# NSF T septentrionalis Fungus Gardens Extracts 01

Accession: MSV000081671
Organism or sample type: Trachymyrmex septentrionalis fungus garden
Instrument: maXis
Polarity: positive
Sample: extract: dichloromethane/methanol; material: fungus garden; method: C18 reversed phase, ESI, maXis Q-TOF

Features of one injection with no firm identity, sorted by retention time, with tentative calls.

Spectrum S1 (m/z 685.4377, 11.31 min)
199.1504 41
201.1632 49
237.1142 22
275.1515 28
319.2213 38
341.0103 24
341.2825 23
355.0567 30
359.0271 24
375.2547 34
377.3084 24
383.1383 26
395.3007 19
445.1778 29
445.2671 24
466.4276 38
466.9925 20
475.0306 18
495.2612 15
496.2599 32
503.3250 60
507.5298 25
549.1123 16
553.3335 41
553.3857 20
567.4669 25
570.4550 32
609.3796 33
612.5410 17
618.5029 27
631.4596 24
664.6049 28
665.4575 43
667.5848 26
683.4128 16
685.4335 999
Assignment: Ion formula probably C42H63NaO4P+. A better scan would help confirm this.

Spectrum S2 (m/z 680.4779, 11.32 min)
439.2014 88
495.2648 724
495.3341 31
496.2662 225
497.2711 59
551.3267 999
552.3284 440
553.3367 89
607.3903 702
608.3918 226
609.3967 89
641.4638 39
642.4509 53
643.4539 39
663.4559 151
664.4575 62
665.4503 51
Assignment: Likely Tris(2,4-di-tert-butylphenyl)phosphate, CC(C)(C)c1ccc(OP(=O)(Oc2ccc(C(C)(C)C)cc2C(C)(C)C)Oc2ccc(C(C)(C)C)cc2C(C)(C)C)c(C(C)(C)C)c1 (C42H63O4P, [M+NH4]+). Likely class: Organic phosphoric acids and derivatives.
Peak assignments: 439.2014 C26H32O4P+; 495.2648 C30H40O4P+ (C12H27N lost); 551.3267 C34H48O4P+ (C8H19N lost); 607.3903 C38H56O4P+ (C4H11N lost); 663.4559 C42H64O4P+ (NH3 lost)
Ranked candidates for C42H63O4P [M+NH4]+: Tris(2,4-di-tert-butylphenyl)phosphate, CC(C)(C)c1ccc(OP(=O)(Oc2ccc(C(C)(C)C)cc2C(C)(C)C)Oc2ccc(C(C)(C)C)cc2C(C)(C)C)c(C(C)(C)C)c1, p=0.79; other, p=0.21

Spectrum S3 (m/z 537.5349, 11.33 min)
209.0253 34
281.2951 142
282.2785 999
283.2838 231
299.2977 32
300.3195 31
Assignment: [M+H]+ of C34H68N2O2; a weak lead is N-[2-(hexadecanoylamino)ethyl]hexadecanamide, CCCCCCCCCCCCCCCC(=O)NCCNC(=O)CCCCCCCCCCCCCCC or something close to it. A better scan would help confirm this.
Peak assignments: 281.2951 C18H37N2+; 282.2785 C18H36NO+
Ranked candidates for C34H68N2O2 [M+H]+: N-[2-(hexadecanoylamino)ethyl]hexadecanamide, CCCCCCCCCCCCCCCC(=O)NCCNC(=O)CCCCCCCCCCCCCCC, p=0.70; other, p=0.30

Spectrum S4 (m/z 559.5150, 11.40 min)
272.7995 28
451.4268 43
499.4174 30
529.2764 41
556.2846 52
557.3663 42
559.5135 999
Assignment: Ion formula C34H68N2NaO2+; adduct and structure open. Another ion of the same compound would help confirm this.

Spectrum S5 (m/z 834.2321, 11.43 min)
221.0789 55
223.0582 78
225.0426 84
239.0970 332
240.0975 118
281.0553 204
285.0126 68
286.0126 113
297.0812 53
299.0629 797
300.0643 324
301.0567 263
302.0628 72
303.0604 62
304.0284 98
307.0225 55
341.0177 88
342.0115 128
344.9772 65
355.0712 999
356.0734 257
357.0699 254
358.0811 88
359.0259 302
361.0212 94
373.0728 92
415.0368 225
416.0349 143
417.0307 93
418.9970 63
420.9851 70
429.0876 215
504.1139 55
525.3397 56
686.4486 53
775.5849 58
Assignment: Reads as siloxane background ion.

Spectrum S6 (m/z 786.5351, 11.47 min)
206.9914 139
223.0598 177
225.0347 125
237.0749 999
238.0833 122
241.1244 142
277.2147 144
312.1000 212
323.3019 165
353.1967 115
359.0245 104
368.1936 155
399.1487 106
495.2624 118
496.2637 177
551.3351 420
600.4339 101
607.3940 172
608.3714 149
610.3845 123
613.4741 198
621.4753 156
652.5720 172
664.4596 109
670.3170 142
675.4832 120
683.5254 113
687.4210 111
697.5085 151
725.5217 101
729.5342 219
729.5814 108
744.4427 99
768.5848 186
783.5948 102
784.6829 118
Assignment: Ion formula probably C41H79NaO10P+.

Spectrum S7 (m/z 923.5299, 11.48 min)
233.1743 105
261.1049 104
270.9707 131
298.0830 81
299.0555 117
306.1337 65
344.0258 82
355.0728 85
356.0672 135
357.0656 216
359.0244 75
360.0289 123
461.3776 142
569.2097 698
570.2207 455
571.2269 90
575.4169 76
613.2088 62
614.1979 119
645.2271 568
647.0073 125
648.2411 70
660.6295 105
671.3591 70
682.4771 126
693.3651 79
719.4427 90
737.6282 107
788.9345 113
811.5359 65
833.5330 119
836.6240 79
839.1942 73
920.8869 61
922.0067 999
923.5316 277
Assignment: Ion formula probably C55H72N4NaO7+. A better scan would help confirm this.

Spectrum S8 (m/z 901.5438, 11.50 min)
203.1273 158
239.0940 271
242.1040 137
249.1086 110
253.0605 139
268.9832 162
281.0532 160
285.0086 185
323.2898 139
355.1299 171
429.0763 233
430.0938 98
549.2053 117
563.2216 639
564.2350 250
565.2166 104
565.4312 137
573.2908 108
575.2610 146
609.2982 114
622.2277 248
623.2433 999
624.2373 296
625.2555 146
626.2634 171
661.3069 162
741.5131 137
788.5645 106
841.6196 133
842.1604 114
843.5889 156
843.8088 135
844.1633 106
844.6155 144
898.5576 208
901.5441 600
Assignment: Ion formula probably C55H73N4O7+. A better scan would help confirm this.
